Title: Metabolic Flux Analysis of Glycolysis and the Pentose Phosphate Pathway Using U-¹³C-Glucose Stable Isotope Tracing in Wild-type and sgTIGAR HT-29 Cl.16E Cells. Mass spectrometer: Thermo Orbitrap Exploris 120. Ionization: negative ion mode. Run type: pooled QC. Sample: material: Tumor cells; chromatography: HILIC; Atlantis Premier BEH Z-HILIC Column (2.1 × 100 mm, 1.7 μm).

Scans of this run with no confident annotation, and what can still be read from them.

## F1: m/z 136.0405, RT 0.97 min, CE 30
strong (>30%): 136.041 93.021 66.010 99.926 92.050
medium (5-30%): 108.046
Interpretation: Ion C7H6NO2-, likely [M-H]- of C7H7NO2; structure open. The spectrum may be mixed.

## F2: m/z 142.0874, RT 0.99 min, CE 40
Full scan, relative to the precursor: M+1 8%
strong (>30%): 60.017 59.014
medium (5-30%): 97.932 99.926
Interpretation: Ion C7H12NO2-, likely [M-H]- of C7H13NO2; structure open.

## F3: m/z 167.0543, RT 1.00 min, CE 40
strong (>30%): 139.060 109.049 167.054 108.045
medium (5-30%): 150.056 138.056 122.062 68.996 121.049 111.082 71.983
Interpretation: The ion is C8H8NO3-. The selected precursor is its M+1 isotope peak.

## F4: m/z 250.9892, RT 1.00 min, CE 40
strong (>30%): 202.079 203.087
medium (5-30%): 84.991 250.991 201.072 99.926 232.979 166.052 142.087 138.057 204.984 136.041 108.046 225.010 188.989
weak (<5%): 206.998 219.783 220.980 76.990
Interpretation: Losses from the precursor: H2O to 232.979. Formula: undetermined. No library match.

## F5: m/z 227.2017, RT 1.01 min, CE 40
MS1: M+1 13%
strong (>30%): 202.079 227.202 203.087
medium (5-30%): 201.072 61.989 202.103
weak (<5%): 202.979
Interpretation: The ion is C14H27O2-. Some main peaks are unassigned, so the spectrum may be mixed.

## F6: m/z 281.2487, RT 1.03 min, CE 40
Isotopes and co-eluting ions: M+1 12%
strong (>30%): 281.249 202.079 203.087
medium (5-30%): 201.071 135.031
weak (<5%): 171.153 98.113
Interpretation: The ion is C18H33O2-. Some main peaks are unassigned, so the spectrum may be mixed.

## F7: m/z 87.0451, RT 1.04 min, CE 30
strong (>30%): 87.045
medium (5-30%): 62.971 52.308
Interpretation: Ion formula probably C4H7O2-. May be an in-source fragment. The spectrum may be mixed.

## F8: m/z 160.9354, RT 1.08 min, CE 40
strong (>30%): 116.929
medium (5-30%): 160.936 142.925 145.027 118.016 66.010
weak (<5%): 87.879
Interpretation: Likely inorganic or metal-containing ion.

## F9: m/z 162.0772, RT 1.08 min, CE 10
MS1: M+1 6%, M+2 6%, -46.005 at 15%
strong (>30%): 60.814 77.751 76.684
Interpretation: The ion is C6H12NO4-. A better scan would help confirm this. Some main peaks are unassigned, so the spectrum may be mixed.

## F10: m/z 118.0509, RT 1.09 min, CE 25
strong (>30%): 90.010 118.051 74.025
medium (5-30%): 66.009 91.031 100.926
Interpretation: The ion is C4H8NO3-. The spectrum may be mixed.

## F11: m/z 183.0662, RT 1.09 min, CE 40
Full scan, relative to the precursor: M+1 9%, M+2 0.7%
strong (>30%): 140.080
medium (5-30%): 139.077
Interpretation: The ion is C9H11O4-. Some main peaks are unassigned, so the spectrum may be mixed.

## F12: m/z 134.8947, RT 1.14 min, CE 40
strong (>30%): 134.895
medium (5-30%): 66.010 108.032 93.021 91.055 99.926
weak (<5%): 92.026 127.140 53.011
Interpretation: Formula: undetermined. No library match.

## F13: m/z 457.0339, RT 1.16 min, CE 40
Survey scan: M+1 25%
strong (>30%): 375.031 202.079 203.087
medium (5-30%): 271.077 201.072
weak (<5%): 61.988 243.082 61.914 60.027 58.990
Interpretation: Probably not a sample metabolite as such: copper adduct ion, CuC16H23O9Cl-.

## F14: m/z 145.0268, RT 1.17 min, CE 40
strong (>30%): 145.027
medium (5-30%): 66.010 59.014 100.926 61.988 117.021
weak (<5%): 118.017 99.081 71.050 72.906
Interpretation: Ion formula probably C5HN6-. The call may need more than this one scan. The spectrum may be mixed.

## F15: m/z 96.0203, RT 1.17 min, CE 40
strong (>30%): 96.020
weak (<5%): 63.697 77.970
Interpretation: Ion formula probably C3H2N3O-. A better scan would help confirm this.

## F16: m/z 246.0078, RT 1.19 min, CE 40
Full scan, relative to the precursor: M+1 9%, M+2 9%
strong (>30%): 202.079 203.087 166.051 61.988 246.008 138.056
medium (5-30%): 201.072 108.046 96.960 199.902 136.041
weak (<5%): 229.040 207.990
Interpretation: The ion is C8H8NO6S-.

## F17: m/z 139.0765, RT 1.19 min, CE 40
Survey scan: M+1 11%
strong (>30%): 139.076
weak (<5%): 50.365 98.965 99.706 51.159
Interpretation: Ion formula probably C8H11O2-. May be an in-source fragment.

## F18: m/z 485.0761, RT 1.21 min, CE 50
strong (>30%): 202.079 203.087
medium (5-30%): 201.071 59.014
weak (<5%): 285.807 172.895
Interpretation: Fragments with one fitting formula: 59.014 C2H3O2-. Candidate ion formulas, none certain: C20H21O12S- (score 0.90, explains 87%). If right, neutral C20H22O12S, [M-H]-. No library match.

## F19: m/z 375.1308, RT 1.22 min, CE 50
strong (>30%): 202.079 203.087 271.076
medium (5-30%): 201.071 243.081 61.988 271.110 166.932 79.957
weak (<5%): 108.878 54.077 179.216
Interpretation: Candidate ion formulas, none certain: C20H24ClN2OS- (score 0.10, explains 61%). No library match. The spectrum may be mixed.

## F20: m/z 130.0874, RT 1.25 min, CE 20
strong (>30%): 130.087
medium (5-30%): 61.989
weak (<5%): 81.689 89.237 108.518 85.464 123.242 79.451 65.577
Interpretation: Ion formula probably C6H12NO2-. A better scan would help confirm this.

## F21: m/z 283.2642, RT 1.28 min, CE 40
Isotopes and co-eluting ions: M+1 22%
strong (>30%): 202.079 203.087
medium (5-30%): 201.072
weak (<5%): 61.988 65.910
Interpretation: The ion is C18H35O2-. Some main peaks are unassigned, so the spectrum may be mixed.

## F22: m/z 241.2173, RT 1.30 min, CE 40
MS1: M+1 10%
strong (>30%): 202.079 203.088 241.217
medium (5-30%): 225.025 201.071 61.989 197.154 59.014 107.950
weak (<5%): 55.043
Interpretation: The ion is C15H29O2-. Some main peaks are unassigned, so the spectrum may be mixed.
